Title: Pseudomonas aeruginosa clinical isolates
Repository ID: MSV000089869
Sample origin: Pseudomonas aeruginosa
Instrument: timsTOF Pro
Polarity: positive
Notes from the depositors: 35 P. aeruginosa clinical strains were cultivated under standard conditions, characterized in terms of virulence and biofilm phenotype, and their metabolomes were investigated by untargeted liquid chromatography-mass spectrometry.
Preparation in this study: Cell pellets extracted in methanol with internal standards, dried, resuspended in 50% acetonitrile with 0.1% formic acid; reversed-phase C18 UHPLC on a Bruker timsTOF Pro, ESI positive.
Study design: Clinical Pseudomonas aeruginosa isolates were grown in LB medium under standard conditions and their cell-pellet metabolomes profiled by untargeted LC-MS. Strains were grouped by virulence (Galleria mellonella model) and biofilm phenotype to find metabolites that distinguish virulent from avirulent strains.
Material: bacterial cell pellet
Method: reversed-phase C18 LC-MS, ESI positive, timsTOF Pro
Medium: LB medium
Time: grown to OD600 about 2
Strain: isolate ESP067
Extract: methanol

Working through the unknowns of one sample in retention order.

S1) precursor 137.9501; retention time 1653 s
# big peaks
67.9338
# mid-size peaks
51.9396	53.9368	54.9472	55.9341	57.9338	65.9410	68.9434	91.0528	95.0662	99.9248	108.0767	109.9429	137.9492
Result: Likely inorganic or metal-containing ion. Confidence 0.80.

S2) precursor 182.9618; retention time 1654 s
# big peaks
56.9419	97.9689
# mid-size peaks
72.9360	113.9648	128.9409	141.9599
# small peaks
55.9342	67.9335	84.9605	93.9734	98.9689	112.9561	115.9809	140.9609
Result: Likely inorganic or metal-containing ion. Confidence 0.80.

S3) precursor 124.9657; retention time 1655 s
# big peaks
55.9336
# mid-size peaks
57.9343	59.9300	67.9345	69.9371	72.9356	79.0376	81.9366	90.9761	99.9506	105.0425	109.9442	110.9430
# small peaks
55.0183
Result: Likely inorganic or metal-containing ion. Confidence 0.80.

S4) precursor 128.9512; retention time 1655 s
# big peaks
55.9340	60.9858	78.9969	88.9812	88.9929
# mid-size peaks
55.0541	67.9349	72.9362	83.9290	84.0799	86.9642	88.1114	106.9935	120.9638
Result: Likely inorganic or metal-containing ion. Confidence 0.80.

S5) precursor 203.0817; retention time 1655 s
# big peaks
185.0702 [C11H9N2O+]
# mid-size peaks
65.0371	77.0387 [C6H5+ phenyl]	82.0263	95.0478	105.0453 [C6H5N2+]	116.0490 [C8H6N+]	130.0409	130.0647 [C9H8N+]	131.0621	158.0624	161.9317	186.0735	203.0835 [C11H11N2O2+ precursor]
Result: [M+H]+ of C11H10N2O2, probably Vasicinone, O=c1c2ccccc2nc2n1CCC2O. This scan alone may not settle the call. Confidence 0.81.
Possible structures for C11H10N2O2 [M+H]+ (probability): Vasicinone, O=c1c2ccccc2nc2n1CCC2O, p=0.81; other, p=0.19

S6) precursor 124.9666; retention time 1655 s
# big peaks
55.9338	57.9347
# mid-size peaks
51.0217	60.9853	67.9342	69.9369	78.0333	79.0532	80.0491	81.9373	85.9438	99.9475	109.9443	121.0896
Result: Likely inorganic or metal-containing ion. Confidence 0.80.

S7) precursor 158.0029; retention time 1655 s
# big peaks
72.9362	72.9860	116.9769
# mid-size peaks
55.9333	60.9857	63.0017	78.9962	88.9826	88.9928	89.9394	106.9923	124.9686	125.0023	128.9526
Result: Likely inorganic or metal-containing ion. Confidence 0.80.

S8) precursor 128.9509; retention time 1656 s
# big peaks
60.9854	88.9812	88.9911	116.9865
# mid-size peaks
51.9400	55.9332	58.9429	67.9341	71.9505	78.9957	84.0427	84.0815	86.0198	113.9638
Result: Likely inorganic or metal-containing ion. Confidence 0.80.
